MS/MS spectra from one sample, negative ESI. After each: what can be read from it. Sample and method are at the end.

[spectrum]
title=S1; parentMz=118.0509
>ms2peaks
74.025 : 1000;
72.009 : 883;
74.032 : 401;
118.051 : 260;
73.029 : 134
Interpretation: Tentatively threonine, CC(O)C(N)C(=O)O or a related isomer (C4H9NO3, [M-H]-).
Ranked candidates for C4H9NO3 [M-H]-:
threonine, CC(O)C(N)C(=O)O (43%)
2,3-dihydroxybutanamide, CC(O)C(O)C(N)=O (6%)
something else (51%)
Peaks:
m/z 118.051 precursor
m/z 74.025 C2H4NO2-
m/z 73.029 C3H5O2-
m/z 72.009 C2H2NO2-

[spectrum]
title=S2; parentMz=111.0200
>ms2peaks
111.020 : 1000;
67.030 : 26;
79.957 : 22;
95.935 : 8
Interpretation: Ion C4H3N2O2-, likely [M-H]- of C4H4N2O2; structure open.

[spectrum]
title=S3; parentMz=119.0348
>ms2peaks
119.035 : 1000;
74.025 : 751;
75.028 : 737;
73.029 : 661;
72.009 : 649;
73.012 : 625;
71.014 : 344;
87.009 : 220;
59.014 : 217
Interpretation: Ion formula C4H7O4-; adduct and structure open.

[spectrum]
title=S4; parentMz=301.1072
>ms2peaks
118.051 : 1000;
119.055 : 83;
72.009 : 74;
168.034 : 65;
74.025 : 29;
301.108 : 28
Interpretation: Fragments with one fitting formula: 118.051 C4H8NO3-, 72.009 C2H2NO2-. Formula: undetermined. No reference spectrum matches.

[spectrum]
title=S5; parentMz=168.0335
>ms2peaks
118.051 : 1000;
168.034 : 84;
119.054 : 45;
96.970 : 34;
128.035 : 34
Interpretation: Ion formula C4H10NO4S-; adduct and structure open. A better scan would help confirm this.
Peaks:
m/z 168.034 precursor
m/z 118.051 C4H8NO3-

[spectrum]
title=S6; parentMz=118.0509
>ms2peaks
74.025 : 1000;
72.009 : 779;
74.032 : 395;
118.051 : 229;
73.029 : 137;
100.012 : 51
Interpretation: Tentatively threonine, CC(O)C(N)C(=O)O or a related isomer (C4H9NO3, [M-H]-).
Ranked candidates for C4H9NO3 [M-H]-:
threonine, CC(O)C(N)C(=O)O (43%)
2,3-dihydroxybutanamide, CC(O)C(O)C(N)=O (6%)
something else (51%)
Peaks:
m/z 118.051 precursor
m/z 74.025 C2H4NO2-
m/z 73.029 C3H5O2-
m/z 72.009 C2H2NO2-

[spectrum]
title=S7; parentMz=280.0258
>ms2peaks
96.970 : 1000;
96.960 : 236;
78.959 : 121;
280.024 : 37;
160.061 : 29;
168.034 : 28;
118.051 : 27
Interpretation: Likely inorganic or metal-containing ion.

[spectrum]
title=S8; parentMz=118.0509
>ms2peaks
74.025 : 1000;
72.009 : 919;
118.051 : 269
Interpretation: Tentatively threonine, CC(O)C(N)C(=O)O or a related isomer (C4H9NO3, [M-H]-).
Ranked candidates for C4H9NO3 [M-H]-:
threonine, CC(O)C(N)C(=O)O (43%)
2,3-dihydroxybutanamide, CC(O)C(O)C(N)=O (6%)
something else (51%)
Peaks:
m/z 118.051 precursor
m/z 74.025 C2H4NO2-
m/z 72.009 C2H2NO2-

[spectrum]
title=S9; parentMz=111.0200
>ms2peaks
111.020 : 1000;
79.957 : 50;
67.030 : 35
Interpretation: Ion formula C4H3N2O2-; adduct and structure open. A better scan would help confirm this.

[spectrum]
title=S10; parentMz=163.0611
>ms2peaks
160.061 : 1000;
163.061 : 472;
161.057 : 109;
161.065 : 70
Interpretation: Ion formula C6H11O5-; adduct and structure open. A better scan would help confirm this. Much of the strong signal is not assigned to this ion.

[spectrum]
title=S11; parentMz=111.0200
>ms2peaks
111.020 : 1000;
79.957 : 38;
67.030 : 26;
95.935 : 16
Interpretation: Ion C4H3N2O2-, likely [M-H]- of C4H4N2O2; structure open.

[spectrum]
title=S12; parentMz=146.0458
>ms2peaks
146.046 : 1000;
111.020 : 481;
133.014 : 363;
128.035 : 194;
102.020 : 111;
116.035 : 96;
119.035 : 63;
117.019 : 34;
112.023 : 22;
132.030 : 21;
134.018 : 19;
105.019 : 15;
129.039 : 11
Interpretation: Ion formula C5H8NO4-; adduct and structure open. May be an in-source fragment.

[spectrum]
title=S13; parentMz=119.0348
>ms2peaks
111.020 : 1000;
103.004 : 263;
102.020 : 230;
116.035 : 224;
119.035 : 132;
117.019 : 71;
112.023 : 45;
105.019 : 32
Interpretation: Ion formula C4H7O4-; adduct and structure open. A better scan would help confirm this. Much of the strong signal is not assigned to this ion.

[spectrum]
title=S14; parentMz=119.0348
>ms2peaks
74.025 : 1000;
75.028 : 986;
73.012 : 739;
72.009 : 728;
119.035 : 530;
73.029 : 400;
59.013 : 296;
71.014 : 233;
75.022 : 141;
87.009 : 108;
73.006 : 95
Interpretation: Ion formula C4H7O4-; adduct and structure open. Much of the strong signal is not assigned to this ion.

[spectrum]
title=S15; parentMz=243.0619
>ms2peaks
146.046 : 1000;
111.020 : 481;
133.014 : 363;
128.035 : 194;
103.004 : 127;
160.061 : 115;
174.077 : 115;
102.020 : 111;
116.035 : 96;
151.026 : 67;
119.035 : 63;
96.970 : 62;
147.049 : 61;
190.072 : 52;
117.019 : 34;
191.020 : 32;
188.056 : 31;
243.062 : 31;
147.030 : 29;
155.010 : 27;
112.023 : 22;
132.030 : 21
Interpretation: Ion C9H11N2O6-, likely [M-H]- of C9H12N2O6; structure open.
Peaks:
m/z 243.062 precursor
m/z 160.061 C6H10NO4-
m/z 146.046 C5H8NO4-
m/z 133.014 C4H5O5-
m/z 128.035 C5H6NO3-
m/z 119.035 C4H7O4-
m/z 116.035 C4H6NO3-
m/z 111.020 C4H3N2O2-
m/z 103.004 C3H3O4-
m/z 102.020 C3H4NO3-

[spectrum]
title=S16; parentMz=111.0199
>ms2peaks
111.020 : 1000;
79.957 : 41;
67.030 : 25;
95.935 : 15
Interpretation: Ion C4H3N2O2-, likely [M-H]- of C4H4N2O2; structure open.
